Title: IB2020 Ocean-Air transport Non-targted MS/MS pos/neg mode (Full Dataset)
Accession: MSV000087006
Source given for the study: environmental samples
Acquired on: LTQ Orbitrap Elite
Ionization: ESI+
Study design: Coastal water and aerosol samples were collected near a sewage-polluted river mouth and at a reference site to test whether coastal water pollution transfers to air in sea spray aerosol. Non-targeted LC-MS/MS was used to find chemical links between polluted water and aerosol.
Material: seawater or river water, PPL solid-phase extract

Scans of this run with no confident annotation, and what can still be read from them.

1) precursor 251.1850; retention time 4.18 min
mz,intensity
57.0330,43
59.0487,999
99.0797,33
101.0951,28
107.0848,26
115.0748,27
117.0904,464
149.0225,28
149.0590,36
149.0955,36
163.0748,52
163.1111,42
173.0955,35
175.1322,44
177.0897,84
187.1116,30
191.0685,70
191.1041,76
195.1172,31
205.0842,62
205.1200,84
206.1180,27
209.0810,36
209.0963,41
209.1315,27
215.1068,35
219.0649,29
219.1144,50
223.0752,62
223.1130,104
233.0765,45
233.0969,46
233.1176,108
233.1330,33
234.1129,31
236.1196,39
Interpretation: Low-mass fragments fit 117.0904 C6H13O2+, 59.0487 C3H7O+. Ranked ion formulas (unconfirmed): C12H27O5+ (score 0.44, explains 41%). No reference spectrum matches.

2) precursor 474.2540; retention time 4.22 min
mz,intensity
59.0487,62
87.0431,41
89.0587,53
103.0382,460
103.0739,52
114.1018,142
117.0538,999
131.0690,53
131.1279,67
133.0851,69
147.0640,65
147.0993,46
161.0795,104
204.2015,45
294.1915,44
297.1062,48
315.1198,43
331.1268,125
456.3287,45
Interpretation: [M+NH4]+ of C19H36O12, probably COC(=O)COCCOCCOCCOCCOCCOCCOCCOCC(=O)O. Class: Carboxylic acids and derivatives. (p = 0.70).
Annotated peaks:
- 161.0795 C7H13O4+ (*CCOCCOCC(=O)OC)
- 147.0640 C6H11O4+
- 133.0851 C6H13O3+
- 131.0690 C6H11O3+
- 117.0538 C5H9O3+ (*CCOCC(=O)OC)
- 103.0739 C5H11O2+
- 103.0382 C4H7O3+
- 89.0587 C4H9O2+
- 87.0431 C4H7O2+
- 59.0487 C3H7O+
Ranked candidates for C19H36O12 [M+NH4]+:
- 70% COC(=O)COCCOCCOCCOCCOCCOCCOCCOCC(=O)O
- 30% something else

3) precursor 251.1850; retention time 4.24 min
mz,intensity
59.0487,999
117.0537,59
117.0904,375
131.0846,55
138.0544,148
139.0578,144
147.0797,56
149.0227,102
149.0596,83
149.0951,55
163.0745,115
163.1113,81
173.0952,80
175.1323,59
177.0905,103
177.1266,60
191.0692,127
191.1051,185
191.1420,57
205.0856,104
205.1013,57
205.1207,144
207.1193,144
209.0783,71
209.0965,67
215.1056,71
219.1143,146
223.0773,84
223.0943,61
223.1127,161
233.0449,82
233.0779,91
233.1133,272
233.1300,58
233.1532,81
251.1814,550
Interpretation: C12H27O5+; most likely C12H26O5 as [M+H]+. No structure assigned.

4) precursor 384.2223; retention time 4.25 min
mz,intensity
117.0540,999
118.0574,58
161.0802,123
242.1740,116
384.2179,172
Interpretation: [M+NH4]+ of C16H30O9; best candidate, uncertain: CCOC(=O)CCOCCOCCOCCOCCOCC(=O)OC. Class: Carboxylic acids and derivatives. (p = 0.65).
Annotated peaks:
- 384.2179 C16H34NO9+ (precursor)
- 242.1740 C13H24NO3+
- 161.0802 C7H13O4+
- 117.0540 C5H9O3+
Ranked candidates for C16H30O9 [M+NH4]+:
- 65% CCOC(=O)CCOCCOCCOCCOCCOCC(=O)OC
- 35% something else

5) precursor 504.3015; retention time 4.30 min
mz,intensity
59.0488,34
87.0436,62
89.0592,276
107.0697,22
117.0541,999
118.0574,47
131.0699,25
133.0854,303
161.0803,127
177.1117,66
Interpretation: [M+NH4]+ of C21H42O12, probably COC(=O)COCCOCCOCCOCCOCCOCCOCCOCCOCCO. Class: Carboxylic acids and derivatives. (p = 0.79).
Annotated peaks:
- 177.1117 C8H17O4+ (*CCOCCOCCOCCO)
- 161.0803 C7H13O4+
- 133.0854 C6H13O3+ (*CCOCCOCCO)
- 117.0541 C5H9O3+
- 89.0592 C4H9O2+ (*CCOCCO)
- 87.0436 C4H7O2+
Ranked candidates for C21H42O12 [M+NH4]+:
- 79% COC(=O)COCCOCCOCCOCCOCCOCCOCCOCCOCCO
- 21% something else

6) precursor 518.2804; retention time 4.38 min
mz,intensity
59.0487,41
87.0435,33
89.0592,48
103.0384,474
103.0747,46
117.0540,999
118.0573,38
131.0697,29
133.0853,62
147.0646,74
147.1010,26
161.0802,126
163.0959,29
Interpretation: [M+NH4]+ of C21H40O13; best candidate, uncertain: COC(=O)COCCOCCOCCOCCOCCOCCOCCOCCOCC(=O)O. Class: Carboxylic acids and derivatives. (p = 0.67).
Annotated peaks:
- 161.0802 C7H13O4+
- 147.0646 C6H11O4+
- 133.0853 C6H13O3+
- 117.0540 C5H9O3+
- 103.0747 C5H11O2+
- 103.0384 C4H7O3+
- 89.0592 C4H9O2+
- 59.0487 C3H7O+
Ranked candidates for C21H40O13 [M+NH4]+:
- 67% COC(=O)COCCOCCOCCOCCOCCOCCOCCOCCOCC(=O)O
- 33% something else

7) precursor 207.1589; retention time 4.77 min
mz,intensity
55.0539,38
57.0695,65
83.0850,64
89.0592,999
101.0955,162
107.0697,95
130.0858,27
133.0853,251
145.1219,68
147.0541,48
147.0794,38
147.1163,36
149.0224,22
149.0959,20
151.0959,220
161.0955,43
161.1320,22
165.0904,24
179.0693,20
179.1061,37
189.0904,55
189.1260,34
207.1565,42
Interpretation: [M+H]+ of C10H22O4; best candidate, uncertain: Triethylene glycol monobutyl ether, CCCCOCCOCCOCCO. Class: Organooxygen compounds. (p = 0.64).
Annotated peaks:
- 207.1565 C10H23O4+ (precursor)
- 151.0959 C6H15O4+ (C4H8 lost)
- 145.1219 C8H17O2+ (C2H6O2 lost)
- 133.0853 C6H13O3+ (C4H10O lost)
- 107.0697 C4H11O3+
- 101.0955 C6H13O+
- 89.0592 C4H9O2+
- 83.0850 C6H11+
- 57.0695 C4H9+
Ranked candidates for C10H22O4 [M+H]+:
- 64% Triethylene glycol monobutyl ether, CCCCOCCOCCOCCO
- 36% something else

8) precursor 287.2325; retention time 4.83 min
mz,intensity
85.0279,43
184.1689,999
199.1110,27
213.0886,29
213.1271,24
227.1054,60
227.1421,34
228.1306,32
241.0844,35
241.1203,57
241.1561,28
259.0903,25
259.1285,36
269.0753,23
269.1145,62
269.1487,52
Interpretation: Ion formula probably C15H31N2O3+. A better scan would help confirm this. (p = 0.80).
Annotated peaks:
- 184.1689 C11H22NO+
- 85.0279 C4H5O2+

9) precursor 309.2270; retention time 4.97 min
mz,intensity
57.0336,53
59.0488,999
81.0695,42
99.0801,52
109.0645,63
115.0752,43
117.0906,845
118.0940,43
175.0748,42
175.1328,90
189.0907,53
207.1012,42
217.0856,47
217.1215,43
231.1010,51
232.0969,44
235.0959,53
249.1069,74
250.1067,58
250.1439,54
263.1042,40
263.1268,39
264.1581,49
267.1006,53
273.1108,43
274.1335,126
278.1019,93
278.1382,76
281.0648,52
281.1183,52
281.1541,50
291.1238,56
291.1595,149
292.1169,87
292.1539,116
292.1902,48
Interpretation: Low-mass fragments fit 117.0906 C6H13O2+, 109.0645 C7H9O+, 99.0801 C6H11O+, 59.0488 C3H7O+, 57.0336 C3H5O+. Ranked ion formulas (unconfirmed): C15H33O6+ (score 0.48, explains 39%). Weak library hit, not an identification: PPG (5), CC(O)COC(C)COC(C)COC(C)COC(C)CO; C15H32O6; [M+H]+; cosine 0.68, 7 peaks.

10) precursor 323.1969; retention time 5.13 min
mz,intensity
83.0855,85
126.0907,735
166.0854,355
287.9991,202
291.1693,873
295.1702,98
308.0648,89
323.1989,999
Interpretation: Ion formula probably C17H27N2O4+. (p = 0.57).
Annotated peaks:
- 291.1693 C16H23N2O3+ (CH4O lost)
- 166.0854 C9H12NO2+
- 126.0907 C7H12NO+
- 83.0855 C6H11+

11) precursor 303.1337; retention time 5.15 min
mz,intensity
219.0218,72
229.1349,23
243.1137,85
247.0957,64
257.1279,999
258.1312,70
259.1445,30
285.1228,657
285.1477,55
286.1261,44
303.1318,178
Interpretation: C16H19N2O4+; most likely C16H18N2O4 as [M+H]+. No structure assigned. (p = 0.87).
Annotated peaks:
- 303.1318 C16H19N2O4+ (precursor)
- 285.1228 C16H17N2O3+ (H2O lost)
- 257.1279 C15H17N2O2+ (CH2O2 lost)
- 247.0957 C14H15O4+ (C2H4N2 lost)
Ranked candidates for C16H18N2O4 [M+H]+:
- 8% C=CC1=C(C)C(=CC2=C(C)C(CCC(=O)O)C(=O)N2)NC1=O
- 3% CCC1=C(C)C(=O)NC1=CC1=NC(=O)C(CCC(=O)O)=C1C (in silico)
- 89% something else

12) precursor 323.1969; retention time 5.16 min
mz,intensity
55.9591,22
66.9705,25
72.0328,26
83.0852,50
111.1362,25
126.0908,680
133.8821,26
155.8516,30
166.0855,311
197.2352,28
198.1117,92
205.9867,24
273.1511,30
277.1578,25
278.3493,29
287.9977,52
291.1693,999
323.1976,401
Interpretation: C17H27N2O4+; most likely C17H26N2O4 as [M+H]+. No structure assigned. (p = 0.73).
Annotated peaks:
- 323.1976 C17H27N2O4+ (precursor)
- 291.1693 C16H23N2O3+ (CH4O lost)
- 198.1117 C10H16NO3+
- 166.0855 C9H12NO2+
- 126.0908 C7H12NO+
- 83.0852 C6H11+

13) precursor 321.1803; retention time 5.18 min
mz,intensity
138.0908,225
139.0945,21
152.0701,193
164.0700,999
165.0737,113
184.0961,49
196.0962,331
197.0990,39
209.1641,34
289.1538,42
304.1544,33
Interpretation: The ion is C17H25N2O4+. A better scan would help confirm this. (p = 0.92).
Annotated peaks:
- 289.1538 C16H21N2O3+ (CH4O lost)
- 196.0962 C10H14NO3+
- 184.0961 C9H14NO3+
- 164.0700 C9H10NO2+
- 152.0701 C8H10NO2+
- 138.0908 C8H12NO+

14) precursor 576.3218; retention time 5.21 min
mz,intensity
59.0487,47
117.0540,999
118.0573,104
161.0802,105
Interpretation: [M+NH4]+ of C24H46O14; best candidate, uncertain: COC(=O)COCCOCCOCCOCCOCCOCCOCCOCCOCCOCC(=O)OC. Class: Carboxylic acids and derivatives. (p = 0.55).
Annotated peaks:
- 161.0802 C7H13O4+
- 117.0540 C5H9O3+
- 59.0487 C3H7O+
Ranked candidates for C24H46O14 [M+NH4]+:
- 55% COC(=O)COCCOCCOCCOCCOCCOCCOCCOCCOCCOCC(=O)OC
- 8% O=C(O)CCOCCOCCOCCOCCOCCOCCOCCOCCOCCOCCC(=O)O
- 37% something else

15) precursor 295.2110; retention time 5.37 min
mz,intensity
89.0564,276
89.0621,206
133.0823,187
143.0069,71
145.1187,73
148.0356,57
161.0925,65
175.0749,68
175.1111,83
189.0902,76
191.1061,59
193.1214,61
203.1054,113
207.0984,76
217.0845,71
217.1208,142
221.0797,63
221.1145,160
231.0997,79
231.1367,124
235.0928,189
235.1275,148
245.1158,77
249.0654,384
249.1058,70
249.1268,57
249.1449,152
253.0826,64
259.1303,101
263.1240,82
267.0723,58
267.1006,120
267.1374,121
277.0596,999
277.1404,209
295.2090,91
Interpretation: Ion formula probably C14H31O6+. A better scan would help confirm this. Some main peaks are unassigned, so the spectrum may be mixed.

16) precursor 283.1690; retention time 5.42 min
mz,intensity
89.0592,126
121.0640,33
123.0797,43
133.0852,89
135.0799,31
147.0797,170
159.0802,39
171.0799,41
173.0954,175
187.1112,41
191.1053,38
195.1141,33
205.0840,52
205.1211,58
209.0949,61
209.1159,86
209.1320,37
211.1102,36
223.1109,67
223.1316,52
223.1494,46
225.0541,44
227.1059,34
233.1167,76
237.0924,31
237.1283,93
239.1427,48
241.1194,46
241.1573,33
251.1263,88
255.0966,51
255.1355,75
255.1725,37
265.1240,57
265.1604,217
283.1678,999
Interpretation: The ion is C19H23O2+. (p = 0.96).
Annotated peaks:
- 283.1678 C19H23O2+ (precursor)
- 255.1725 C18H23O+ (CO lost)
- 241.1573 C17H21O+ (C2H2O lost)
- 239.1427 C17H19O+ (C2H4O lost)
- 227.1059 C15H15O2+ (C4H8 lost)
- 223.1109 C16H15O+ (C3H8O lost)
- 211.1102 C15H15O+ (C4H8O lost)
- 209.1320 C16H17+ (C3H6O2 lost)
- 209.0949 C15H13O+ (C4H10O lost)
- 205.1211 C13H17O2+ (C6H6 lost)
- 191.1053 C12H15O2+ (C7H8 lost)
- 187.1112 C13H15O+ (C6H8O lost)
- 173.0954 C12H13O+
- 171.0799 C12H11O+
- 159.0802 C11H11O+
- 147.0797 C10H11O+
- 135.0799 C9H11O+
- 123.0797 C8H11O+
- 121.0640 C8H9O+
Ranked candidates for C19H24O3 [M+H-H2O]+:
- 21% CC12C=CC(=O)C=C1CCC1C2C(O)CC2(C)C(=O)CCC12
- 79% something else
